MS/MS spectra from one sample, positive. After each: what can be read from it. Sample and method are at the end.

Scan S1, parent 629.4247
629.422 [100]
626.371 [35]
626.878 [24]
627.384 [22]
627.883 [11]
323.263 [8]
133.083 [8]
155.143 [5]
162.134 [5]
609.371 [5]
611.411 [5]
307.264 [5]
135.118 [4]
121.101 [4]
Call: By mass alone: 155.143 C10H19O+, 121.101 C9H13+. Retention time: 356 s.

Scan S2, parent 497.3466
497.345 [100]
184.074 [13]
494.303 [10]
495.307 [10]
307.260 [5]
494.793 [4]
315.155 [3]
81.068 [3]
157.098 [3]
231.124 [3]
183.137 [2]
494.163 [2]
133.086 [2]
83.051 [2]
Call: By mass alone: 133.086 C6H13O3+. Retention time: 356 s.

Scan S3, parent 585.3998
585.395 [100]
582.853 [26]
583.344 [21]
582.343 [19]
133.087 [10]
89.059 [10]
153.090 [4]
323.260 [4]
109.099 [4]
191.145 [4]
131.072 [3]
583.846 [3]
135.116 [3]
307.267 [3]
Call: By mass alone: 135.116 C10H15+. Retention time: 357 s.

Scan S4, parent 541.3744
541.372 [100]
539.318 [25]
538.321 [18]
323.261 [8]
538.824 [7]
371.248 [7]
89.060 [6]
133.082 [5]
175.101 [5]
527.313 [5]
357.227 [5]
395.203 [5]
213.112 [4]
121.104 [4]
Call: By mass alone: 89.060 C4H9O2+. Retention time: 357 s.

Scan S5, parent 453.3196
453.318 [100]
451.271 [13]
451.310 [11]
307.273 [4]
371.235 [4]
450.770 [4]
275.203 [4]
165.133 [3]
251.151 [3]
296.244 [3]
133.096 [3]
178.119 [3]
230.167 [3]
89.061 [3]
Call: Ion formula probably C24H46NaO6+. A better scan would help confirm this. Retention time: 357 s.

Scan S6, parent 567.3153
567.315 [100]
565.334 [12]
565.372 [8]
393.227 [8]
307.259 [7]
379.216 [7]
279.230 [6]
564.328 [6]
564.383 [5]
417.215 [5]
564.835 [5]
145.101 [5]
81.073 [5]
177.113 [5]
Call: Ion formula probably C28H48NaO10+. This ion alone may not settle the call. Retention time: 357 s.

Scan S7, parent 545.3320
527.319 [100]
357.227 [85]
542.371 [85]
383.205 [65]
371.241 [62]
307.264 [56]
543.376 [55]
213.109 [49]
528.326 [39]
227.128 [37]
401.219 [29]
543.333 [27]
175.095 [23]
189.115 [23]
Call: Composition C28H49O10+; not identified further. A better scan would help confirm this. Retention time: 358 s.

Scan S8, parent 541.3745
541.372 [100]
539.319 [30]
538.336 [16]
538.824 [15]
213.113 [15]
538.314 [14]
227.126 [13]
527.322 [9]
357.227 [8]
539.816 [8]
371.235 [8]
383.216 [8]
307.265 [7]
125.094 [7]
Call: Unknown. Retention time: 358 s.

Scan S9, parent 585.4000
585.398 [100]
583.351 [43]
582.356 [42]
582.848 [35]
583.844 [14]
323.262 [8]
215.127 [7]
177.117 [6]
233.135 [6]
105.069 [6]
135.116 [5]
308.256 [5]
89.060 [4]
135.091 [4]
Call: By mass alone: 135.091 C8H11N2+, 89.060 C4H9O2+. Retention time: 358 s.

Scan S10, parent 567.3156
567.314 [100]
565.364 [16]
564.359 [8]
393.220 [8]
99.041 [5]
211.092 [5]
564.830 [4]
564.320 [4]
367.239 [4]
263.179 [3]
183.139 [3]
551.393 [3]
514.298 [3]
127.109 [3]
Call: Composition C28H48NaO10+; not identified further. This ion alone may not settle the call. Retention time: 359 s.

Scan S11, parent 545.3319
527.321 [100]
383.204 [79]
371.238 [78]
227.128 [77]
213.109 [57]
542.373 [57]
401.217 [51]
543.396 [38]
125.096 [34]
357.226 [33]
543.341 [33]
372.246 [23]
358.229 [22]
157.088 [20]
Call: Ion formula probably C28H49O10+. A better scan would help confirm this. Retention time: 359 s.

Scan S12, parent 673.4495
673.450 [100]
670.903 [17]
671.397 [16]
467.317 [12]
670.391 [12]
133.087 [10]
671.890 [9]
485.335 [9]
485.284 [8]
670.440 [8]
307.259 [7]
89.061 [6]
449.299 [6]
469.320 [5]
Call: Unknown. Retention time: 360 s.

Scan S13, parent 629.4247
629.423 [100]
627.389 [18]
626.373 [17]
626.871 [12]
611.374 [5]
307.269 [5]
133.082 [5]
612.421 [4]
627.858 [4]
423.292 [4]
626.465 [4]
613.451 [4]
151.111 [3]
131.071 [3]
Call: No annotation. Retention time: 360 s.

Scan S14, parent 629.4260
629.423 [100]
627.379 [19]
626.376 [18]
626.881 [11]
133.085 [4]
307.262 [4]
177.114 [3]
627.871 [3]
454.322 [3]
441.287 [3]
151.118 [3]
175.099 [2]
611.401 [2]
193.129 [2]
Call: Unknown. Retention time: 361 s.

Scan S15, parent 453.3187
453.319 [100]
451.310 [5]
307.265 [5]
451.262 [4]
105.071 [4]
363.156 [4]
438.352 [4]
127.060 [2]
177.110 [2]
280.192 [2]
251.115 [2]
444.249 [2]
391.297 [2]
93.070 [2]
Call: Ion formula probably C24H46NaO6+. A better scan would help confirm this. Retention time: 361 s.
